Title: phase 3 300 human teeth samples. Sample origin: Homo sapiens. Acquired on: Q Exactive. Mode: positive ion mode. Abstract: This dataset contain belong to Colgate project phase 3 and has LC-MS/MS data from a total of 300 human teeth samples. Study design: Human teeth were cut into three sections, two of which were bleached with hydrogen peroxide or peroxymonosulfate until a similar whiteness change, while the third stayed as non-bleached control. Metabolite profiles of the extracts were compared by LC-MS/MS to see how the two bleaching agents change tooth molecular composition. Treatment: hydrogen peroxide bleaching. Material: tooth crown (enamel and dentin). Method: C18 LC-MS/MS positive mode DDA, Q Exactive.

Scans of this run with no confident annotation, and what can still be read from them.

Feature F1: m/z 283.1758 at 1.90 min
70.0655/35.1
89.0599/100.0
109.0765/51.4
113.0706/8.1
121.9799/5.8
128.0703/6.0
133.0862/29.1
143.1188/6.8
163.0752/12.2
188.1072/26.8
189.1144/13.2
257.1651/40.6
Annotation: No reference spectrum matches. No formula scored well. Small ions: 133.0862 C6H13O3+, 109.0765 C6H9N2+, 89.0599 C4H9O2+, 70.0655 C4H8N+.

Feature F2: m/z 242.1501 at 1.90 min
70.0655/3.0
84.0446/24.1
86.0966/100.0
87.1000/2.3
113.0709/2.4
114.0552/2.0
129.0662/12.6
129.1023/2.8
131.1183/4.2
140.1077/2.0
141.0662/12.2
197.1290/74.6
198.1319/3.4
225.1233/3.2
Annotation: Tentatively CC(C)CC1NC(=O)C(CCC(N)=O)NC1=O or a related isomer (C11H19N3O3, [M+H]+). Class: Carboxylic acids and derivatives.
Structure candidates for C11H19N3O3 [M+H]+, most likely first: CC(C)CC1NC(=O)C(CCC(N)=O)NC1=O 0.51 | CC(C)CC(NC(=O)C1CCC(=O)N1)C(N)=O 0.14 | not listed 0.35
Peaks: 84.0446: C4H6NO+ | 86.0966: C5H12N+ | 129.0662: C5H9N2O2+ | 131.1183: C6H15N2O+ | 141.0662: C6H9N2O2+ | 197.1290: C10H17N2O2+

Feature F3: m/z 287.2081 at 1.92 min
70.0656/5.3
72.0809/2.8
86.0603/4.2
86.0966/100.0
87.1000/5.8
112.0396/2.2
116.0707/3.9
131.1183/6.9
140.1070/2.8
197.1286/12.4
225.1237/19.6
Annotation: Tentative composition C13H27N4O3+. This spectrum alone may not be enough to confirm it.
Peaks: 70.0656: C4H8N+ | 86.0603: C4H8NO+ | 86.0966: C5H12N+ | 131.1183: C6H15N2O+ | 197.1286: C10H17N2O2+

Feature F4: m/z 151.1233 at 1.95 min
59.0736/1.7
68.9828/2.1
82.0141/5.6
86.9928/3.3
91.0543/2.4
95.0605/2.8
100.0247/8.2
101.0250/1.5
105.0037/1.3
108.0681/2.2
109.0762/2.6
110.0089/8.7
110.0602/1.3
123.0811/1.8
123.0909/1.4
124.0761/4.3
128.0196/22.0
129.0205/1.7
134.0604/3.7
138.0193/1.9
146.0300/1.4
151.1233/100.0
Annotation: Tentative composition C9H15N2+. This scan alone may not settle the call.

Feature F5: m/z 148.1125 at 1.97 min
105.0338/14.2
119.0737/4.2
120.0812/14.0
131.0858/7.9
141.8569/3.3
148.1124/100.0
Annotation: Ion formula C10H14N+; adduct and structure open.
Peaks: 119.0737: C8H9N+• | 120.0812: C8H10N+ | 131.0858: C10H11+ | 148.1124: precursor

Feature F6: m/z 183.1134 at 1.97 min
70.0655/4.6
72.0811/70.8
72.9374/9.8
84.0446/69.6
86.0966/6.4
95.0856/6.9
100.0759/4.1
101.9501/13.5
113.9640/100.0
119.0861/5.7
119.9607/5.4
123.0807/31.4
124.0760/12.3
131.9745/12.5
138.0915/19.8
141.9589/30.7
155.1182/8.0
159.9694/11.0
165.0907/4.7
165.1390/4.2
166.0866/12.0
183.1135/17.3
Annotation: Tentative composition C9H15N2O2+. This scan alone may not settle the call.
Peaks: 70.0655: C4H8N+ | 72.0811: C4H10N+ | 84.0446: C4H6NO+ | 86.0966: C5H12N+ | 95.0856: C7H11+ | 100.0759: C5H10NO+ | 123.0807: C8H11O+ | 124.0760: C7H10NO+ | 138.0915: C8H12NO+ | 155.1182: C8H15N2O+ | 166.0866: C9H12NO2+ | 183.1135: precursor

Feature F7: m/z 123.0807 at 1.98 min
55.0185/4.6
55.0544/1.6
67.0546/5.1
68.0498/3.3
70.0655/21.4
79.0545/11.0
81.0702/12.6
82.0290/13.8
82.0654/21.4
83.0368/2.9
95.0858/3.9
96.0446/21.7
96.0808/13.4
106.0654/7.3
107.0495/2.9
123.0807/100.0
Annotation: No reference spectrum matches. No formula scored well. Mass differences fit CO to 95.0858, C2H2O to 81.0702, C5H8 to 55.0185. Small ions: 107.0495 C7H7O+, 95.0858 C7H11+, 82.0654 C5H8N+, 81.0702 C6H9+, 79.0545 C6H7+, 68.0498 C4H6N+, 67.0546 C5H7+, 55.0544 C4H7+, 55.0185 C3H3O+.

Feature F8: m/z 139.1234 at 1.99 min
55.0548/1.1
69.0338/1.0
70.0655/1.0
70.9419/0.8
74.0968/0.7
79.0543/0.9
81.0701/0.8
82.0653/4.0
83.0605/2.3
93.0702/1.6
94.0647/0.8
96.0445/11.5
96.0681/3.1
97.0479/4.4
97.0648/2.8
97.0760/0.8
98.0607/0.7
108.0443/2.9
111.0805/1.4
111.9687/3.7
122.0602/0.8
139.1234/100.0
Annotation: C8H15N2+; most likely C8H14N2 as [M+H]+. No structure assigned.

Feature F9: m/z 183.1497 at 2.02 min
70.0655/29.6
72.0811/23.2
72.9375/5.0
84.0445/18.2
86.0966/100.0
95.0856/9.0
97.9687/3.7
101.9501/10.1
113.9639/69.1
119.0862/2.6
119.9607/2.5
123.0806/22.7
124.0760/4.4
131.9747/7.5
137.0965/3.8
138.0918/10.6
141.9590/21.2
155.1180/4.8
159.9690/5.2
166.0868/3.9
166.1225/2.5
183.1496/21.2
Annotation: Tentative composition C10H19N2O+.
Peaks: 70.0655: C4H8N+ | 72.0811: C4H10N+ | 84.0445: C4H6NO+ | 86.0966: C5H12N+ | 95.0856: C7H11+ | 123.0806: C8H11O+ | 124.0760: C7H10NO+ | 138.0918: C8H12NO+ | 155.1180: C8H15N2O+ | 183.1496: precursor

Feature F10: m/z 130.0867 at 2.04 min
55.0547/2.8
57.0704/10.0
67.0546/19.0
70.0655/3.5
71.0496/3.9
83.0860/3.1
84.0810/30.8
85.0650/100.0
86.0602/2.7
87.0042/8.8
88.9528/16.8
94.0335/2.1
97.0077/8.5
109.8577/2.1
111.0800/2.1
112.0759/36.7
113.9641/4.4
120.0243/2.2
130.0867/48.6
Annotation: C6H12NO2+; most likely C6H11NO2 as [M+H]+. No structure assigned.
Peaks: 57.0704: C4H9+ | 67.0546: C5H7+ | 84.0810: C5H10N+ | 85.0650: C5H9O+ | 112.0759: C6H10NO+ | 130.0867: precursor

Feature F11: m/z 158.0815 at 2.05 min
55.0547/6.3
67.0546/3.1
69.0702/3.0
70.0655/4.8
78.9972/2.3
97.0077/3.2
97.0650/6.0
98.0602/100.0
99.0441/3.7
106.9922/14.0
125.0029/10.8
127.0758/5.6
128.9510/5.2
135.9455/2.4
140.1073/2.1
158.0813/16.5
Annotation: C7H12NO3+; most likely C7H11NO3 as [M+H]+. No structure assigned.
Peaks: 55.0547: C4H7+ | 70.0655: C4H8N+ | 97.0650: C6H9O+ | 98.0602: C5H8NO+ | 158.0813: precursor

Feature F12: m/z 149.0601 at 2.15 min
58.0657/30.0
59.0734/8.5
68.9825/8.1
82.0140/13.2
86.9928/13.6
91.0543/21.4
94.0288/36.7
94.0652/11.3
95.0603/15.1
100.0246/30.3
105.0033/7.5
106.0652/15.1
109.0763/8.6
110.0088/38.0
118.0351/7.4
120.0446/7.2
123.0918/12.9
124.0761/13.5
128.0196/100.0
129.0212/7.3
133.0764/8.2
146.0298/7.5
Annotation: Tentative composition C9H9O2+. This scan alone may not settle the call. Some main peaks are unassigned, so the spectrum may be mixed.

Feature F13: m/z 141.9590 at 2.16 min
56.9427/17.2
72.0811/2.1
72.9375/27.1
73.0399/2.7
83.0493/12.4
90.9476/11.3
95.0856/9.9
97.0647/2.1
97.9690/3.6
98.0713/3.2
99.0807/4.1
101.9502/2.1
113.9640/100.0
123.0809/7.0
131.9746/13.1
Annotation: Reads as iron adduct ion (FeC3H4NO2+).

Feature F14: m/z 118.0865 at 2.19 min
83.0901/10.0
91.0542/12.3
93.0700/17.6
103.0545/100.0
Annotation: Tentative composition C5H12NO2+. Some main peaks are unassigned, so the spectrum may be mixed.

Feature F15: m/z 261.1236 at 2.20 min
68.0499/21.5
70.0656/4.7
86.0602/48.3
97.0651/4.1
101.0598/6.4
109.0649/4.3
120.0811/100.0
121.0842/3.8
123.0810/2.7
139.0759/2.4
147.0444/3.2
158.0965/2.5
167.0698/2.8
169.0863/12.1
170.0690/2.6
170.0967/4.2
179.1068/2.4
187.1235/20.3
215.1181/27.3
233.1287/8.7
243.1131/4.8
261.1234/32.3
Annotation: [M+H]+ of C14H16N2O3; probably cyclo(-L-Phe-D-6-Hyp), O=C1C(Cc2ccccc2)N=C(O)C2(O)CCCN12 or a near isomer. Class: Carboxylic acids and derivatives.
Structure candidates for C14H16N2O3 [M+H]+, most likely first: cyclo(-L-Phe-D-6-Hyp), O=C1C(Cc2ccccc2)N=C(O)C2(O)CCCN12 0.15 | cyclo(Phe-4-Hyp), O=C1C(Cc2ccccc2)N=C(O)C2CC(O)CN12 0.15 | 3S-hydroxylcyclo(S-Pro-S-Phe), O=C1NC(Cc2ccccc2)C(=O)N2C(O)CCC12 0.08 | not listed 0.62
Peaks: 68.0499: C4H6N+ | 70.0656: C4H8N+ | 86.0602: C4H8NO+ | 97.0651: C6H9O+ | 101.0598: C5H9O2+ | 109.0649: C7H9O+ | 120.0811: C8H10N+ | 169.0863: C9H13O3+ | 170.0967: C12H12N+ | 187.1235: C12H15N2+ | 215.1181: C13H15N2O+ | 233.1287: C13H17N2O2+ | 243.1131: C14H15N2O2+ | 261.1234: precursor
